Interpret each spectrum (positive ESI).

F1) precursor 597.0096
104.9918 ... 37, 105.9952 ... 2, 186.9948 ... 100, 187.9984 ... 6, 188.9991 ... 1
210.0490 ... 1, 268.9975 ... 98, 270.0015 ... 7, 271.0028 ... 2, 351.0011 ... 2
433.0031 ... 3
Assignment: Likely salt cluster ion: C14H21O14Na8+. tR 762 s.

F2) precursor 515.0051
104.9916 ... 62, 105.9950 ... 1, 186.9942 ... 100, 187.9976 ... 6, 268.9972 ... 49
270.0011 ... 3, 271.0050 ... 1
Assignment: Likely salt cluster ion: C12H18O12Na7+. tR 763 s.

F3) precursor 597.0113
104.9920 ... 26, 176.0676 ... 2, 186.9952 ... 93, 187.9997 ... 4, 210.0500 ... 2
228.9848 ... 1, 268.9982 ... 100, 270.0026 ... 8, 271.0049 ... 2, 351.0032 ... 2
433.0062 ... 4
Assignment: Likely salt cluster ion: C14H21O14Na8+. tR 765 s.

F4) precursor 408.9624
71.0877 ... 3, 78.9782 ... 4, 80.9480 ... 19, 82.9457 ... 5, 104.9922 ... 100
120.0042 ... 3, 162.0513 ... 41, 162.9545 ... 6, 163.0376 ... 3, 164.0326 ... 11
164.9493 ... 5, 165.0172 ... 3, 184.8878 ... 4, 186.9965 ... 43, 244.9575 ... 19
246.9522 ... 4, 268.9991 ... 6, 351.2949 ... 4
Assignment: Likely salt cluster ion: C8H12O8ClNa6+. tR 767 s.

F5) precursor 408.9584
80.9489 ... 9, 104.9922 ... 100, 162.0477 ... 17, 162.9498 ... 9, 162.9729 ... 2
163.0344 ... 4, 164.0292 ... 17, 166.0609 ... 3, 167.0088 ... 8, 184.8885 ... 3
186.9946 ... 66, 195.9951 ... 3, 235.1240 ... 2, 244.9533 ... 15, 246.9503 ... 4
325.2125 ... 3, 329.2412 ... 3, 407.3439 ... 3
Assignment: Likely salt cluster ion: C8H12O8ClNa6+. tR 768 s.

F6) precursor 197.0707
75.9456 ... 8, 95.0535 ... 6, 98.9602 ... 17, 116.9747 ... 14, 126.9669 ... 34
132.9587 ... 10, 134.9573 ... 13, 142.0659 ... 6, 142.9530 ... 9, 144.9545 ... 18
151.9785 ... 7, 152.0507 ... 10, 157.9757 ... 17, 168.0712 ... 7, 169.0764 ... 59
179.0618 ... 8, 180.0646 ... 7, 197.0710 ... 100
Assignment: The ion is C12H9N2O+. A better scan would help confirm this. tR 796 s.

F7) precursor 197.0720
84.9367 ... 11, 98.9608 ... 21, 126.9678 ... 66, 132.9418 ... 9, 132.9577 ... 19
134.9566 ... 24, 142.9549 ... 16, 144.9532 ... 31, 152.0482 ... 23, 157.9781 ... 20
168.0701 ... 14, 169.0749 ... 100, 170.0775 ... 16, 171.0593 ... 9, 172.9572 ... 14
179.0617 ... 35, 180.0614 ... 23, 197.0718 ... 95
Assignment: Mass differences fit H2O to 179.0617. No formula scored well. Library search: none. tR 797 s.

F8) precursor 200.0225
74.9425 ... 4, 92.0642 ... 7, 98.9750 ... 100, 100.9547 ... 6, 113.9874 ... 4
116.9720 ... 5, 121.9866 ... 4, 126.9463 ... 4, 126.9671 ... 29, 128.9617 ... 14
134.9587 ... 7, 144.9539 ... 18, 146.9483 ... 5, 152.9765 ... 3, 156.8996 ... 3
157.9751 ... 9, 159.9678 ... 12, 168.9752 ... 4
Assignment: Likely inorganic or metal-containing ion. tR 801 s.

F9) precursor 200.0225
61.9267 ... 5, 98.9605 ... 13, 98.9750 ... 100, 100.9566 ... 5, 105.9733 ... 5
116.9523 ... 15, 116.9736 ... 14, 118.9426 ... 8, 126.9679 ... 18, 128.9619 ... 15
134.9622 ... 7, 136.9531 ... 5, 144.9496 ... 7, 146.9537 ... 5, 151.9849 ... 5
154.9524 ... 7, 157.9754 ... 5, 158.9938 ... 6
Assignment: Likely inorganic or metal-containing ion. tR 802 s.

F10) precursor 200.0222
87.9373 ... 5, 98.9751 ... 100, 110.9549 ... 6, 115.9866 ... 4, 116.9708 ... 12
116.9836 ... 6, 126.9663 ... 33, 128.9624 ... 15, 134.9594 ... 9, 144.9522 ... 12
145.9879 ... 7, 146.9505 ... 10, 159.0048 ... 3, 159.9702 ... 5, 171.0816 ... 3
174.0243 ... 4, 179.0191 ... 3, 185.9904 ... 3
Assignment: Likely inorganic or metal-containing ion. tR 804 s.

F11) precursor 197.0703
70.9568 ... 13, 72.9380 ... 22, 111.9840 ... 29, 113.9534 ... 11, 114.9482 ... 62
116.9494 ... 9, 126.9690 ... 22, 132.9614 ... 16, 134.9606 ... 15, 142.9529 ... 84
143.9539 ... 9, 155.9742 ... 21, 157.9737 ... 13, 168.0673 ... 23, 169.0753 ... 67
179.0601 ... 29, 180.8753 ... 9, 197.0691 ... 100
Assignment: Likely inorganic or metal-containing ion. tR 804 s.

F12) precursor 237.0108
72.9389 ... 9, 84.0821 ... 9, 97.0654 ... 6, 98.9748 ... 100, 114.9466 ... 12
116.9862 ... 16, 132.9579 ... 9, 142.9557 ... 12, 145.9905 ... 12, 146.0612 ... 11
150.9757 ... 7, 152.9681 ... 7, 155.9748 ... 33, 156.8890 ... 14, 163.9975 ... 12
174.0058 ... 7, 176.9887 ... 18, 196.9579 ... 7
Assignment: Likely inorganic or metal-containing ion. tR 808 s.

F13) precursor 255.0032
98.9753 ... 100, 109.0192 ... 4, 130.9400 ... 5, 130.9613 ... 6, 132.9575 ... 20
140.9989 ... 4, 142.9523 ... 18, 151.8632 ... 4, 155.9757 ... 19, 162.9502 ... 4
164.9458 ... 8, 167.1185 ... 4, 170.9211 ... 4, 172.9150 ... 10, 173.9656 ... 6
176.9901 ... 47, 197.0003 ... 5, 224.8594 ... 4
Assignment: Likely inorganic or metal-containing ion. tR 809 s.

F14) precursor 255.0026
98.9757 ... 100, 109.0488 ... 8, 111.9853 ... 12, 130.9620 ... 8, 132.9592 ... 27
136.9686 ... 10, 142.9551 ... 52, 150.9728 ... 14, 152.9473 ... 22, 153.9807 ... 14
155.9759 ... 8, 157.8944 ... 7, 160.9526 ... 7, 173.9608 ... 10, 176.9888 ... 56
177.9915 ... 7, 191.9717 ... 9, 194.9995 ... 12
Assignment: Likely inorganic or metal-containing ion. tR 811 s.

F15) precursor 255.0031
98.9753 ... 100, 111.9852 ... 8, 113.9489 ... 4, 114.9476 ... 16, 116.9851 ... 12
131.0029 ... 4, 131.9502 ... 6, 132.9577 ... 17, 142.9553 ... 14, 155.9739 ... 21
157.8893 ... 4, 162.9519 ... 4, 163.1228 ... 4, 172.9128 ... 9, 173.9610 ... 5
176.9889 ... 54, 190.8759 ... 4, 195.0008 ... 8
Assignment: Likely inorganic or metal-containing ion. tR 814 s.

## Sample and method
Mass spectrometer: impact
Material: PA mix standards: phenazines, quinolones, homoserine lactones, rhamnolipids
Time: 72 h
Run type: standard
Setting: static 24-well plate, 37 C
Project: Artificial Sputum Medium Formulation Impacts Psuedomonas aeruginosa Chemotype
Tags: artificial sputum medium, ASM, Biofilm
